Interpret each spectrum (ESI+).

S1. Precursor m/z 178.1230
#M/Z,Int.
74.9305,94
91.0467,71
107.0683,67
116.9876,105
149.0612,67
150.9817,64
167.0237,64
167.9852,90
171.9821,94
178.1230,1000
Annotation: Ion formula probably C11H16NO+. This scan alone may not settle the call. Retention 4.7 min.

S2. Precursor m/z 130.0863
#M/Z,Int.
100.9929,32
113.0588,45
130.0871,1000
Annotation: Ion formula C6H12NO2+; adduct and structure open. This scan alone may not settle the call. Retention 4.7 min.
Candidates for C6H11NO2 [M+H]+, with the chance of each: 3-formylpentanamide, CCC(C=O)CC(N)=O 0.06; 6-aminohexane-2,3-dione, CC(=O)C(=O)CCCN 0.04; 3-[(1R)-1-aminoethyl]oxolan-2-one, CC(N)C1CCOC1=O 0.04; 5-amino-6-methyloxan-2-one, CC1OC(=O)CCC1N 0.03; none of these 0.83
Peaks: 113.0588 = C6H9O2+ (NH3 lost); 130.0871 = precursor

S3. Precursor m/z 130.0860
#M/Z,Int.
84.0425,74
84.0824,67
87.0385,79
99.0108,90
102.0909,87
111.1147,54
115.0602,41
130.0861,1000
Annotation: Ion formula C6H12NO2+; adduct and structure open. Retention 4.8 min.

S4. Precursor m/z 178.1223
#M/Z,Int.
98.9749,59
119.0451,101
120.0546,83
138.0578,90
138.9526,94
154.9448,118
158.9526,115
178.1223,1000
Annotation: Ion formula probably C11H16NO+. This scan alone may not settle the call. Retention 4.8 min.

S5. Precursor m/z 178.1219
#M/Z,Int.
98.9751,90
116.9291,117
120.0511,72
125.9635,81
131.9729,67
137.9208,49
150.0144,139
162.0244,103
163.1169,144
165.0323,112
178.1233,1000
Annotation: Ion formula probably C11H16NO+. This scan alone may not settle the call. Retention 4.9 min.

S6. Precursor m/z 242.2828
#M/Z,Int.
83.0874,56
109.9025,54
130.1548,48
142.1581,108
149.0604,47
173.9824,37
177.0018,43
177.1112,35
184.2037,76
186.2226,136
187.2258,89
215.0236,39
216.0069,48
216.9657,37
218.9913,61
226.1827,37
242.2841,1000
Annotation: Likely Tetrabutylammonium, CCCC[N+](CCCC)(CCCC)CCCC (C16H36N, [M]+). Retention 4.9 min.

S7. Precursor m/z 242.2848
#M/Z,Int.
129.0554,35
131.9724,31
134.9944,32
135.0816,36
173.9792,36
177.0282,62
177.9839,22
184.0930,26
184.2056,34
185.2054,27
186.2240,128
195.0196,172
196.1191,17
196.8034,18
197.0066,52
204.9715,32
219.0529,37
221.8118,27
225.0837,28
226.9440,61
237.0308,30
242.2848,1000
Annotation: Ion formula probably C16H36N+. This scan alone may not settle the call. Retention 4.9 min.

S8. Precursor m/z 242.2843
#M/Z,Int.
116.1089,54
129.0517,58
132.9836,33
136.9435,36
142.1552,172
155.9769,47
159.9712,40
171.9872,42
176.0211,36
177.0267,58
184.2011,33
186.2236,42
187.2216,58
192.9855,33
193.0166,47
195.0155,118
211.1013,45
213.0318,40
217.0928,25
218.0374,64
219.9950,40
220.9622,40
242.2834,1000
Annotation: Ion formula probably C16H36N+. Retention 4.9 min.

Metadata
MS platform: maXis
Run type: blank
Dataset: CalTech murine model autism study
Keywords: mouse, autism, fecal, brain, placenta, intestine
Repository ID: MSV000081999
